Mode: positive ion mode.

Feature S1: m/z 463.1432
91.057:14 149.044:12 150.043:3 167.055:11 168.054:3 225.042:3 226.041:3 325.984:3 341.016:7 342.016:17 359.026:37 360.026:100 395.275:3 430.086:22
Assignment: Reads as siloxane background ion. This scan alone may not settle the call. (p = 0.93). Retention 381 s. Collision energy 27.

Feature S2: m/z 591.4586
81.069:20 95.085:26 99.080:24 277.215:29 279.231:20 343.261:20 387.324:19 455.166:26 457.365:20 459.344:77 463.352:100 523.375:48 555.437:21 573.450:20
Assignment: Best ion formula, uncertain: C36H63O6+. This scan alone may not settle the call. (p = 0.87). Retention 382 s. Collision energy 27.
Annotated peaks: 573.450 C36H61O5+ (H2O lost); 555.437 C36H59O4+ (2 H2O lost); 459.344 C29H47O4+ (C7H16O2 lost); 457.365 C30H49O3+ (C6H14O3 lost); 387.324 C26H43O2+; 343.261 C23H35O2+; 279.231 C18H31O2+; 277.215 C18H29O2+; 99.080 C6H11O+; 95.085 C7H11+; 81.069 C6H9+

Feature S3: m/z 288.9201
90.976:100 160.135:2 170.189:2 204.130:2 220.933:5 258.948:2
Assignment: Reads as inorganic or metal-containing ion. (p = 0.65). Retention 382 s. Collision energy 27.

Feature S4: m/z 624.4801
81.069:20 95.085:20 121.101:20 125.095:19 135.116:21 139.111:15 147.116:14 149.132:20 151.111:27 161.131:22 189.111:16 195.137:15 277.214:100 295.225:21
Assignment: Best ion formula, uncertain: C36H66NO7+. (p = 0.51). Retention 383 s. Collision energy 27.
Annotated peaks: 295.225 C18H31O3+; 277.214 C18H29O2+; 195.137 C12H19O2+; 189.111 C9H17O4+; 161.131 C12H17+; 151.111 C10H15O+; 149.132 C11H17+; 147.116 C11H15+; 139.111 C9H15O+; 135.116 C10H15+; 125.095 C8H13O+; 121.101 C9H13+; 95.085 C7H11+; 81.069 C6H9+

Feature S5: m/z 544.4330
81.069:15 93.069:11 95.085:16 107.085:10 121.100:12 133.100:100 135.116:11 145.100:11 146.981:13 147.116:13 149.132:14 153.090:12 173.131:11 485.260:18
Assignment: Best ion formula, uncertain: C34H58NO4+. (p = 0.73). Retention 383 s. Collision energy 27.
Annotated peaks: 173.131 C13H17+; 153.090 C9H13O2+; 149.132 C11H17+; 147.116 C11H15+; 145.100 C11H13+; 135.116 C10H15+; 133.100 C10H13+; 121.100 C9H13+; 107.085 C8H11+; 95.085 C7H11+; 93.069 C7H9+; 81.069 C6H9+
Candidates for C34H54O4 [M+NH4]+, with the chance of each: Betulin diacetate, C=C(C)C1CCC2(COC(C)=O)CCC3(C)C(CCC4C5(C)CCC(OC(C)=O)C(C)(C)C5CCC43C)C12: 0.38; C=C(C)C1CCC2(C)CCC3(C)C(CCC4C5(C)CCC(OC(C)=O)C(C)(COC(C)=O)C5CCC43C)C12: 0.07; C=C(C)C1CCC2(C)C(OC(C)=O)CC3(C)C(CCC4C5(C)CCC(OC(C)=O)C(C)(C)C5CCC43C)C12: 0.04; C=C(C)C1CCC2(C)CCC3(COC(C)=O)C(CCC4C5(C)CCC(OC(C)=O)C(C)(C)C5CCC43C)C12: 0.04; none of these: 0.47

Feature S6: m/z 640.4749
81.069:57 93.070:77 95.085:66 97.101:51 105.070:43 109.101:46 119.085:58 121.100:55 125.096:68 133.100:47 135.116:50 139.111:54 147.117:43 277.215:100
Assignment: C36H66NO8+; most likely C36H62O8 as [M+NH4]+. No structure assigned. (p = 0.71). Retention 383 s. Collision energy 27.
Annotated peaks: 277.215 C18H29O2+; 147.117 C11H15+; 139.111 C9H15O+; 135.116 C10H15+; 133.100 C10H13+; 125.096 C8H13O+; 121.100 C9H13+; 119.085 C9H11+; 109.101 C8H13+; 105.070 C8H9+; 97.101 C7H13+; 95.085 C7H11+; 93.070 C7H9+; 81.069 C6H9+

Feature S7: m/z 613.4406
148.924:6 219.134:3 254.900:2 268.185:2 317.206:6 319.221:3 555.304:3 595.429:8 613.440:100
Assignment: Best ion formula, uncertain: C36H62NaO6+. This scan alone may not settle the call. (p = 0.72). Retention 384 s. Collision energy 27.
Annotated peaks: 613.440 precursor; 595.429 C36H60NaO5+ (H2O lost); 319.221 C18H32NaO3+; 219.134 C12H20NaO2+

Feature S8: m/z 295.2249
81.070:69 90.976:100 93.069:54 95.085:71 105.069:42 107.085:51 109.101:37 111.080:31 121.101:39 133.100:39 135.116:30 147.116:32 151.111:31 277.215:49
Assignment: C18H31O3+; most likely C18H30O3 as [M+H]+. No structure assigned. (p = 0.80). Retention 384 s. Collision energy 27.
Annotated peaks: 277.215 C18H29O2+ (H2O lost); 151.111 C10H15O+ (C8H16O2 lost); 147.116 C11H15+ (C7H16O3 lost); 135.116 C10H15+ (C8H16O3 lost); 133.100 C10H13+ (C8H18O3 lost); 121.101 C9H13+ (C9H18O3 lost); 111.080 C7H11O+ (C11H20O2 lost); 109.101 C8H13+ (C10H18O3 lost); 107.085 C8H11+ (C10H20O3 lost); 105.069 C8H9+ (C10H22O3 lost); 95.085 C7H11+; 93.069 C7H9+; 81.070 C6H9+

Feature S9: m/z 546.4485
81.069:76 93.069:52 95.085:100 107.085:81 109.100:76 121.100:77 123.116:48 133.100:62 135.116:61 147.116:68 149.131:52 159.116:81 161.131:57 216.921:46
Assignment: Best ion formula, uncertain: C34H60NO4+. (p = 0.62). Retention 384 s. Collision energy 27.
Annotated peaks: 161.131 C12H17+; 159.116 C12H15+; 149.131 C11H17+; 147.116 C11H15+; 135.116 C10H15+; 133.100 C10H13+; 123.116 C9H15+; 121.100 C9H13+; 109.100 C8H13+; 107.085 C8H11+; 95.085 C7H11+; 93.069 C7H9+; 81.069 C6H9+

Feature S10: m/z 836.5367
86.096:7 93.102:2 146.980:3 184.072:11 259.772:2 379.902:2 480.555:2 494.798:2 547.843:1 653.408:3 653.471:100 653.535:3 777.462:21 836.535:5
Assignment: Best ion formula, uncertain: C44H80NNaO10P+. This ion alone may not settle the call. (p = 0.81). Retention 385 s. Collision energy 27.
Annotated peaks: 836.535 precursor; 777.462 C41H71NaO10P+ (C3H9N lost); 86.096 C5H12N+

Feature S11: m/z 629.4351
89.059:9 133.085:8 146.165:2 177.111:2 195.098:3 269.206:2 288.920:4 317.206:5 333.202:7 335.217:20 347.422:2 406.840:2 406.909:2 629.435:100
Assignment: C36H62NaO7+; most likely C36H62O7 as [M+Na]+. No structure assigned. This scan alone may not settle the call. (p = 0.72). Retention 385 s. Collision energy 27.
Annotated peaks: 629.435 precursor; 269.206 C14H30NaO3+; 195.098 C9H16NaO3+

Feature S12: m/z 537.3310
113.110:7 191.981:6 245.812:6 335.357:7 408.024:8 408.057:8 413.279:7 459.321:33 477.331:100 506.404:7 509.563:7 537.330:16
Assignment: Ion formula C32H50KO4+; adduct and structure open. This ion alone may not settle the call. Retention 385 s. Collision energy 27.

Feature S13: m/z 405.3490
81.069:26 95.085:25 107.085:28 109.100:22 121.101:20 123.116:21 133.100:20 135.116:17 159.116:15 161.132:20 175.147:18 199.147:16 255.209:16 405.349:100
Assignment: Best ion formula, uncertain: C30H45+. (p = 0.69). Retention 385 s. Collision energy 27.
Annotated peaks: 405.349 precursor; 255.209 C19H27+ (C11H18 lost); 199.147 C15H19+; 175.147 C13H19+; 161.132 C12H17+; 159.116 C12H15+; 135.116 C10H15+; 133.100 C10H13+; 123.116 C9H15+; 121.101 C9H13+; 109.100 C8H13+; 107.085 C8H11+; 95.085 C7H11+; 81.069 C6H9+

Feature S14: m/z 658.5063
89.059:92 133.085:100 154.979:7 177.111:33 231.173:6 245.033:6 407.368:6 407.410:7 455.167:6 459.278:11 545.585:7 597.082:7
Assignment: C33H72NO11+; most likely C33H68O11 as [M+NH4]+. No structure assigned. Class: Organooxygen compounds. (p = 0.77). Retention 385 s. Collision energy 27.
Annotated peaks: 459.278 C20H43O11+ (C13H29N lost); 231.173 C16H23O+; 177.111 C8H17O4+; 133.085 C6H13O3+; 89.059 C4H9O2+
Candidates for C33H68O11 [M+NH4]+, with the chance of each: C13-Alcohol-10-ethoxylate, CCCCCCCCCCCCCOCCOCCOCCOCCOCCOCCOCCOCCOCCOCCO: 0.23; CCCCCCCCCCCC(C)OCCOCCOCCOCCOCCOCCOCCOCCOCCOCCO: 0.20; CC(C)CCCCCCCCCCOCCOCCOCCOCCOCCOCCOCCOCCOCCOCCO: 0.05; none of these: 0.52

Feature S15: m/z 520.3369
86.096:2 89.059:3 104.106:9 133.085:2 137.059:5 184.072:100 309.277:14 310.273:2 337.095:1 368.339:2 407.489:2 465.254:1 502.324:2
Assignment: A weak lead: LPC 18:2, C26H50NO7P, [M+H]+. (p = 0.64). Retention 385 s. Collision energy 27.
Annotated peaks: 309.277 C20H37O2+; 184.072 C5H15NO4P+; 137.059 C8H9O2+; 104.106 C5H14NO+

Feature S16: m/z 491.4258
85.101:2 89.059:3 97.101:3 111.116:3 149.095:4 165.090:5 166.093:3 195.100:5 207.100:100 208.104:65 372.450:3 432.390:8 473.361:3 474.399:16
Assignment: Tentatively alpha-TOCHOPHERYL ACETATE, CC(=O)Oc1c(C)c(C)c2c(c1C)CCC(C)(CCCC(C)CCCC(C)CCCC(C)C)O2 or a related isomer (C31H52O3, [M+NH4]+). Class: Prenol lipids. What was isolated is the M+1 isotope of that ion. (p = 0.58). Retention 386 s. Collision energy 27.

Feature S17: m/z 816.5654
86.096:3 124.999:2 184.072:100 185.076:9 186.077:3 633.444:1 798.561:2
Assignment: Ion formula C44H81NO10P+; adduct and structure open. What was isolated is the M+2 isotope of that ion. (p = 0.90). Retention 386 s. Collision energy 27.

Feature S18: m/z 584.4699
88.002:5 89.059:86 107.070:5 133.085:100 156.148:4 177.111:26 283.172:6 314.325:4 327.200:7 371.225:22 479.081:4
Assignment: Tentatively CCCCCCCCCCCCCCOCCOCCOCCOCCOCCOCCOCCOCCO or a related isomer (C30H62O9, [M+NH4]+). Class: Organooxygen compounds. (p = 0.60). Retention 386 s. Collision energy 27.
Annotated peaks: 371.225 C16H35O9+; 327.200 C14H31O8+; 283.172 C12H27O7+; 177.111 C8H17O4+; 133.085 C6H13O3+; 107.070 C4H11O3+; 89.059 C4H9O2+
Candidates for C30H62O9 [M+NH4]+, with the chance of each: CCCCCCCCCCCCCCOCCOCCOCCOCCOCCOCCOCCOCCO: 0.60; none of these: 0.40

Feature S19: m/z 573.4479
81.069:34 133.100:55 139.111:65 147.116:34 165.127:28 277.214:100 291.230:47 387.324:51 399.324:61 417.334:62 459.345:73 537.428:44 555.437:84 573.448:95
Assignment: Best ion formula, uncertain: C36H61O5+. (p = 0.65). Retention 386 s. Collision energy 27.
Annotated peaks: 573.448 precursor; 555.437 C36H59O4+ (H2O lost); 537.428 C36H57O3+ (2 H2O lost); 459.345 C29H47O4+ (C7H14O lost); 417.334 C27H45O3+ (C9H16O2 lost); 399.324 C27H43O2+ (C9H18O3 lost); 387.324 C26H43O2+ (C10H18O3 lost); 291.230 C19H31O2+; 277.214 C18H29O2+; 165.127 C11H17O+; 147.116 C11H15+; 139.111 C9H15O+; 133.100 C10H13+; 81.069 C6H9+

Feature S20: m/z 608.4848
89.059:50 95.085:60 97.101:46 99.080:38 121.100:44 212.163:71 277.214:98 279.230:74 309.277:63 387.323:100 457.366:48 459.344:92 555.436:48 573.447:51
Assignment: Best ion formula, uncertain: C36H66NO6+. This ion alone may not settle the call. (p = 0.81). Retention 387 s. Collision energy 27.
Annotated peaks: 573.447 C36H61O5+ (H2O + NH3 lost); 555.436 C36H59O4+ (2 H2O + NH3 lost); 387.323 C26H43O2+; 309.277 C20H37O2+; 279.230 C18H31O2+; 277.214 C18H29O2+; 212.163 C12H22NO2+; 121.100 C9H13+; 99.080 C6H11O+; 97.101 C7H13+; 95.085 C7H11+

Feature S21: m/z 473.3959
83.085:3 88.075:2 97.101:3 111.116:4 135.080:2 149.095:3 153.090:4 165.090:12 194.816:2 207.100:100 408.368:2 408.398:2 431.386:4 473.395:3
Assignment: Tentatively alpha-TOCHOPHERYL ACETATE, CC(=O)Oc1c(C)c(C)c2c(c1C)CCC(C)(CCCC(C)CCCC(C)CCCC(C)C)O2 or a related isomer (C31H52O3, [M+H]+). Class: Prenol lipids. (p = 0.69). Retention 387 s. Collision energy 27.
Annotated peaks: 473.395 precursor; 431.386 C29H51O2+ (C2H2O lost); 207.100 C12H15O3+; 165.090 C10H13O2+
Candidates for C31H52O3 [M+H]+, with the chance of each: alpha-TOCHOPHERYL ACETATE, CC(=O)Oc1c(C)c(C)c2c(c1C)CCC(C)(CCCC(C)CCCC(C)CCCC(C)C)O2: 0.69; none of these: 0.31

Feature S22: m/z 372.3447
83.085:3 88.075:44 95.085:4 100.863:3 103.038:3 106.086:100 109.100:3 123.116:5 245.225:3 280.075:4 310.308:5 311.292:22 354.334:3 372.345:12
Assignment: [M+H]+ of C22H45NO3; probably N,N-bis(2-hydroxyethyl)octadecanamide, CCCCCCCCCCCCCCCCCC(=O)N(CCO)CCO or a near isomer. (p = 0.76). Retention 387 s. Collision energy 27.
Annotated peaks: 372.345 precursor; 311.292 C20H39O2+ (C2H7NO lost); 310.308 C20H40NO+ (C2H6O2 lost); 123.116 C9H15+; 106.086 C4H12NO2+; 95.085 C7H11+; 88.075 C4H10NO+
Candidates for C22H45NO3 [M+H]+, with the chance of each: N,N-bis(2-hydroxyethyl)octadecanamide, CCCCCCCCCCCCCCCCCC(=O)N(CCO)CCO: 0.76; none of these: 0.24

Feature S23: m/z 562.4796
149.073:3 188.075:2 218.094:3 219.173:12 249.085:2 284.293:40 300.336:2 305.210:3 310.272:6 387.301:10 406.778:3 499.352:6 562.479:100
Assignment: Best ion formula, uncertain: C35H64NO4+. (p = 0.86). Retention 387 s. Collision energy 27.
Annotated peaks: 562.479 precursor; 310.272 C19H36NO2+; 305.210 C19H29O3+; 284.293 C18H38NO+; 219.173 C15H23O+

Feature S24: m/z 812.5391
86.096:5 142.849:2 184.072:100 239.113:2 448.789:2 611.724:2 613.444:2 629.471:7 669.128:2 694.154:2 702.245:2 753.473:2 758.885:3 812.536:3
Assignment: Ion formula C44H79NO10P+; adduct and structure open. Class: Glycerophospholipids. This scan alone may not settle the call. (p = 0.95). Retention 388 s. Collision energy 27.
Annotated peaks: 812.536 precursor; 184.072 C5H15NO4P+; 86.096 C5H12N+

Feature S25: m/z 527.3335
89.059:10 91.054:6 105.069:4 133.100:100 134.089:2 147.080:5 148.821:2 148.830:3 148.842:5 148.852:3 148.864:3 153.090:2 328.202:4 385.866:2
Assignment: C32H47O6+; most likely C32H46O6 as [M+H]+. No structure assigned. (p = 0.77). Retention 388 s. Collision energy 27.
Annotated peaks: 147.080 C10H11O+; 133.100 C10H13+; 105.069 C8H9+; 91.054 C7H7+

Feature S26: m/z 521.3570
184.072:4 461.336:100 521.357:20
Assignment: Best ion formula, uncertain: C32H50NaO4+. (p = 0.64). Retention 388 s. Collision energy 27.
Annotated peaks: 521.357 precursor; 461.336 C30H46NaO2+ (C2H4O2 lost)

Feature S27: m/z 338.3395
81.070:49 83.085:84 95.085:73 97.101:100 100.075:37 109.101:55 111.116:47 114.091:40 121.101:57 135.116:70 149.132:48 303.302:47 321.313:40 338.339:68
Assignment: C22H44NO+; most likely C22H43NO as [M+H]+. No structure assigned. Class: Fatty Acyls. (p = 0.98). Retention 388 s. Collision energy 27.
Annotated peaks: 338.339 precursor; 321.313 C22H41O+ (NH3 lost); 303.302 C22H39+ (H2O + NH3 lost); 149.132 C11H17+ (C11H27NO lost); 135.116 C10H15+; 121.101 C9H13+; 114.091 C6H12NO+; 111.116 C8H15+; 109.101 C8H13+; 100.075 C5H10NO+; 97.101 C7H13+; 95.085 C7H11+; 83.085 C6H11+; 81.070 C6H9+

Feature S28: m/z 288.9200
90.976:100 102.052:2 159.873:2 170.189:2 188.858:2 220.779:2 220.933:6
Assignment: Reads as inorganic or metal-containing ion. (p = 0.65). Retention 389 s. Collision energy 27.

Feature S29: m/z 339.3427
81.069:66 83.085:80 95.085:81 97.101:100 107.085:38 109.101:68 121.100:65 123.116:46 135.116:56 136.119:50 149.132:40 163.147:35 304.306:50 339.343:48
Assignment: A weak lead: FA 22:1 amide, C22H43NO, [M+H]+. What was isolated is the M+1 isotope of that ion. (p = 0.71). Retention 389 s. Collision energy 27.

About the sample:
Species: Helicoverpa armigera
Instrument: Thermo Fusion Tribrid Orbitrap
Medium: artificial diet
Material: whole larvae
Method: positive mode
Time: mid response (12-24 h)
Treatment: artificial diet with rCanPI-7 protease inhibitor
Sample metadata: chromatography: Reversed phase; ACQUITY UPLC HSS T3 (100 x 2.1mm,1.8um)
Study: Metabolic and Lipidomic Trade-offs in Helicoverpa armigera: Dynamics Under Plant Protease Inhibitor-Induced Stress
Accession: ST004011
